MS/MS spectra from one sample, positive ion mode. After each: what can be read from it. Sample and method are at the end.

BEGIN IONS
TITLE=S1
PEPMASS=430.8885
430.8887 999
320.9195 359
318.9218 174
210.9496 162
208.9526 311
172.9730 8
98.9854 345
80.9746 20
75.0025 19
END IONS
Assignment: Tentative composition C9H16Cl6O4P+. The selected precursor is its M+2 isotope peak. tR 0.7 min.

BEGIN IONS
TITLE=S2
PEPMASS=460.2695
460.2701 999 precursor
415.2117 495 C24H31O6+ loss of C2H7N
387.1843 13
295.1143 14
281.1382 46 C15H21O5+ loss of C11H17NO
147.0635 13
135.0809 97 C9H11O+
132.1401 13
119.0856 304 C9H11+
107.0852 16
74.0982 37
END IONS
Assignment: Tentative composition C26H38NO6+. Confidence 0.59. tR 0.6 min.

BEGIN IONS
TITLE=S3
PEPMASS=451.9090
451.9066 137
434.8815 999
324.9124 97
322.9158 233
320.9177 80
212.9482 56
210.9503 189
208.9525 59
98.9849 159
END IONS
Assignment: Reads as inorganic or metal-containing ion. Confidence 0.80. tR 0.7 min.

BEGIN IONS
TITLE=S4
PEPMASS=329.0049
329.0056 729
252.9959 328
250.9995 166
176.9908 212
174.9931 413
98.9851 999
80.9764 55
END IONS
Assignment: Tentative composition C9H19Cl3O4P+. The selected precursor is its M+2 isotope peak. tR 0.6 min.

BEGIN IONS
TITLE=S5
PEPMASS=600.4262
600.4256 999 precursor
598.5539 36
583.4421 95
583.4279 36
583.3637 29
583.3019 36
583.2607 50
566.2949 21
565.3481 23
433.2093 25
429.2350 24
417.0802 18
415.2550 650 C18H39O10+ loss of C11H23NO
397.2596 39
376.2652 57
283.1860 45
225.1989 18
221.1364 43 C10H21O5+
217.1013 23
186.2220 210 C12H28N+
186.1620 28
177.1140 88
169.1968 70
155.0709 31 C8H11O3+
133.0872 136 C6H13O3+
113.1306 19
89.0590 20
85.1031 25
END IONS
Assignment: Tentative composition C29H62NO11+. The call may need more than this one scan. Confidence 0.53. tR 0.7 min.

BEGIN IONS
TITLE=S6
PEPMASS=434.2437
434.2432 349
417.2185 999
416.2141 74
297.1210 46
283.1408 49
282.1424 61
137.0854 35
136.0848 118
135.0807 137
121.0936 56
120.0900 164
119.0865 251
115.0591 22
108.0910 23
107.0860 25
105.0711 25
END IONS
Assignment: Mass differences fit NH3 to 417.2185. Low-mass fragments fit 119.0865 C9H11+. tR 0.6 min.

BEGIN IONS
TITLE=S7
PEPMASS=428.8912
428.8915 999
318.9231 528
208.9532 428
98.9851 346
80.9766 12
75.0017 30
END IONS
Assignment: Composition C9H16Cl6O4P+; not identified further. tR 0.7 min.

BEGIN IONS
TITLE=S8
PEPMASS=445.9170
445.9161 106 precursor
428.8907 999 C9H16Cl6O4P+ loss of NH3
318.9218 413
208.9531 300 C3H8Cl2O4P+
98.9856 189
END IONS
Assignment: [M+NH4]+ of C9H15Cl6O4P, probably Tris(1,3-dichloro-2-propyl) phosphate, O=P(OC(CCl)CCl)(OC(CCl)CCl)OC(CCl)CCl. Likely class: Organic phosphoric acids and derivatives. Confidence 0.74. tR 0.7 min.
Structure candidates for C9H15Cl6O4P [M+NH4]+, most likely first: Tris(1,3-dichloro-2-propyl) phosphate, O=P(OC(CCl)CCl)(OC(CCl)CCl)OC(CCl)CCl: 0.74; tris(2,3-dichloropropyl) phosphate, O=P(OCC(Cl)CCl)(OCC(Cl)CCl)OCC(Cl)CCl: 0.07; other: 0.19

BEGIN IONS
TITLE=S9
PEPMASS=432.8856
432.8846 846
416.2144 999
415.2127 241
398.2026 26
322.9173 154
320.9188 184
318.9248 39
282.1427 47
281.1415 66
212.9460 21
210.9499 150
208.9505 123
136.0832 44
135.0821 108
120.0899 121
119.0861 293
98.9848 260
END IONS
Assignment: Reads as inorganic or metal-containing ion. A better scan would help confirm this. Confidence 0.75. tR 0.7 min.

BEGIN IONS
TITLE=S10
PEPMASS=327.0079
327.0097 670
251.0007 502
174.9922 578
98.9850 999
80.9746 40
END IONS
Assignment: Tentative composition C9H19Cl3O4P+. tR 0.6 min.

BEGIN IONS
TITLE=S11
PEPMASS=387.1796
387.1799 999 precursor
369.1759 44
327.0756 27
327.0175 21
326.9930 21
281.1034 24
267.1215 75 C14H19O5+ loss of C8H8O
252.9960 32
251.0000 21
174.9946 65
147.0658 44 C6H11O4+
129.0565 19
121.0653 198 C8H9O+
119.0495 32
105.0705 874 C8H9+
98.9860 36
93.0711 21
85.0299 25
79.0553 26
77.0403 33
69.0340 24
59.0635 74
END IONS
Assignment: Tentatively Cc1ccc(C2OC3COC(c4ccc(C)cc4)OC3C(C(O)CO)O2)cc1 (C22H26O6, [M+H]+). Confidence 0.59. tR 0.6 min.
Structure candidates for C22H26O6 [M+H]+, most likely first: Cc1ccc(C2OC3COC(c4ccc(C)cc4)OC3C(C(O)CO)O2)cc1: 0.59; Cc1ccc(COC2OC3COC(c4ccc(C)cc4)OC3C(O)C2O)cc1: 0.05; other: 0.36

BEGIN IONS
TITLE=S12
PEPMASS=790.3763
790.3845 201 precursor
404.2068 492 C22H30NO6+
387.1812 999 C22H27O6+
281.1025 26
267.1250 47
121.0647 26
105.0703 55 C8H9+
END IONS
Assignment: Tentatively Cc1ccc(C2OC3COC(c4ccc(C)cc4)OC3C(C(O)CO)O2)cc1 (C22H26O6, [2M+NH4]+). Another ion of the same compound would help confirm this. Confidence 0.55. tR 0.6 min.

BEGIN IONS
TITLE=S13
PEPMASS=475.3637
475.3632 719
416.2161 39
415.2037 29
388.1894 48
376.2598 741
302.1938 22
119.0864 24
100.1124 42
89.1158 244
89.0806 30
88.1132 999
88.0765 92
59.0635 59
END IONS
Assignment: Low-mass fragments fit 88.1132 C5H14N+, 88.0765 C4H10NO+. tR 0.6 min.

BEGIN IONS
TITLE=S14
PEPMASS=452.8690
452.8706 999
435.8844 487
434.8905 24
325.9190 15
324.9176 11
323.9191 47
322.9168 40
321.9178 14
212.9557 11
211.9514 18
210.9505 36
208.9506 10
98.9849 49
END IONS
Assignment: Reads as inorganic or metal-containing ion. Confidence 0.80. tR 0.7 min.

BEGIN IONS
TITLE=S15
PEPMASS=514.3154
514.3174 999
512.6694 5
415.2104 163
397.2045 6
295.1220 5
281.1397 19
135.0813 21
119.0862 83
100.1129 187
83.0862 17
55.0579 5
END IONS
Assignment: Low-mass fragments fit 119.0862 C9H11+, 100.1129 C6H14N+, 83.0862 C6H11+. Formula candidates: C30H44NO6+ (score 0.37, explains 92%). tR 0.6 min.

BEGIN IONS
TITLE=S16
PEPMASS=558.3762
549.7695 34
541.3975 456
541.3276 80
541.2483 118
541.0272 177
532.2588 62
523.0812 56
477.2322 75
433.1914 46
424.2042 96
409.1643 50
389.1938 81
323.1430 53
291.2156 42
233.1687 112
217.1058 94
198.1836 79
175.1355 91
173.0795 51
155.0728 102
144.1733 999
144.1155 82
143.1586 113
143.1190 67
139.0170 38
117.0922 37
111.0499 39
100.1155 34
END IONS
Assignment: Low-mass fragments fit 144.1733 C9H22N+, 143.1190 C7H15N2O+. tR 0.6 min.

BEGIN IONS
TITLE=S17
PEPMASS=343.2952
343.2962 655 precursor
326.2332 135
256.1647 80
254.2532 80
240.2343 999 C15H30NO+ loss of C4H9NO2
211.2059 36
183.1705 34
163.0744 85 C10H11O2+ loss of C9H28N2O
109.0680 26
102.0905 25
88.1140 458
69.0761 21
END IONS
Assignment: Tentative composition C19H39N2O3+. Confidence 0.83. tR 0.7 min.

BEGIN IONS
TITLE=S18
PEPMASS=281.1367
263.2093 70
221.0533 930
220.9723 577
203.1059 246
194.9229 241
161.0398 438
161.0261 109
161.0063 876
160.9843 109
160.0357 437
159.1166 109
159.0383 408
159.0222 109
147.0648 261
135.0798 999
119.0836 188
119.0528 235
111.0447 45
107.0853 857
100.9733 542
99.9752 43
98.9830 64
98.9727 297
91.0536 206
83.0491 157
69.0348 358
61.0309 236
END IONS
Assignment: Mass differences fit C6H10O4 to 135.0798, C6H10O5 to 119.0836. Low-mass fragments fit 69.0348 C4H5O+. tR 0.6 min.

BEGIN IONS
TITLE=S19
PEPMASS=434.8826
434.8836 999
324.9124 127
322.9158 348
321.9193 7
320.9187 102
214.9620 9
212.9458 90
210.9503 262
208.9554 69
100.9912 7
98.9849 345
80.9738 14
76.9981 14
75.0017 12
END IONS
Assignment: Reads as inorganic or metal-containing ion. Confidence 0.80. tR 0.7 min.

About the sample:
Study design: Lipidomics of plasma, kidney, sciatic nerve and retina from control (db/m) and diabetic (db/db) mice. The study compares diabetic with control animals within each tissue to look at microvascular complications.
This injection: run type: standard; material: lipid standards
Dataset: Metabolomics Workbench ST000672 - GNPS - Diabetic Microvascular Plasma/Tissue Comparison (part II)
